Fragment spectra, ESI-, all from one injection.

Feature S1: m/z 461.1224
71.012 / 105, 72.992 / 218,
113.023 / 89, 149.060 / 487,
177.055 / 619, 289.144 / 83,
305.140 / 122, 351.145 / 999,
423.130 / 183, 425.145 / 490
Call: Tentative composition C20H26ClO10-. Energy setting: 27.5.

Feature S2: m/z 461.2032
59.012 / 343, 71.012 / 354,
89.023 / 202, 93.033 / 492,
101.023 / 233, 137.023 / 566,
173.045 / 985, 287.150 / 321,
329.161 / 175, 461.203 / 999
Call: Composition C21H33O11-; not identified further. Energy setting: 27.5.

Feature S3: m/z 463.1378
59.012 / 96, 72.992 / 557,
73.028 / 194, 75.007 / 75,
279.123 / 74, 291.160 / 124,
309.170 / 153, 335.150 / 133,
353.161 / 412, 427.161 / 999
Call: Likely formula C20H28O10 ([M+Cl]-, ion C20H28ClO10-). (p = 0.81). Energy setting: 27.5.
Fragment ions: 279.123 = C15H19O5-; 291.160 = C17H23O4-; 309.170 = C17H25O5-; 335.150 = C18H23O6-; 353.161 = C18H25O7-; 427.161 = C20H27O10- (HCl lost)

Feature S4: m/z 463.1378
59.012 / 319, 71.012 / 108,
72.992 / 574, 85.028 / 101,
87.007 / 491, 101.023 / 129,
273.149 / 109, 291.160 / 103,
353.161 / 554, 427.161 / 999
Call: Likely formula C20H28O10 ([M+Cl]-, ion C20H28ClO10-). (p = 0.85). Energy setting: 27.5.
Fragment ions: 273.149 = C17H21O3-; 291.160 = C17H23O4-; 353.161 = C18H25O7-; 427.161 = C20H27O10- (HCl lost)

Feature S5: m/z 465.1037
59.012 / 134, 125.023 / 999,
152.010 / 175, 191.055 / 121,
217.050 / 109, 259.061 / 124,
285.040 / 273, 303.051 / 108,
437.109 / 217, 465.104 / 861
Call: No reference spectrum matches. No formula scored well. Losses from the precursor: CO to 437.109, C6H10O5 to 303.051, C6H12O6 to 285.040. Energy setting: 27.5.

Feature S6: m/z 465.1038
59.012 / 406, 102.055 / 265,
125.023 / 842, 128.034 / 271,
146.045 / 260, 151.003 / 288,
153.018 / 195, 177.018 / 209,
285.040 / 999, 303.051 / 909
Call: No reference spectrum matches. No formula scored well. Losses from the precursor: C6H10O5 to 303.051, C6H12O6 to 285.040. Energy setting: 27.5.

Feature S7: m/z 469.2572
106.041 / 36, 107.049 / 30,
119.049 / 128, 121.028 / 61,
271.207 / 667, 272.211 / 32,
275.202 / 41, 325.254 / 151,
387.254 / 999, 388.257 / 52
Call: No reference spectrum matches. No formula scored well. Energy setting: 27.5.

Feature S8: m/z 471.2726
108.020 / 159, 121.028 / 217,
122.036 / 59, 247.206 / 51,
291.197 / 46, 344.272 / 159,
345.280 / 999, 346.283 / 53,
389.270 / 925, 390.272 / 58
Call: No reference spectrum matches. No formula scored well. Fragments with one fitting formula: 122.036 C5H4N3O-, 108.020 C4H2N3O-. Energy setting: 27.5.

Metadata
Organism listed for the study: Ginkgo biloba
Acquired on: Q Exactive
Title: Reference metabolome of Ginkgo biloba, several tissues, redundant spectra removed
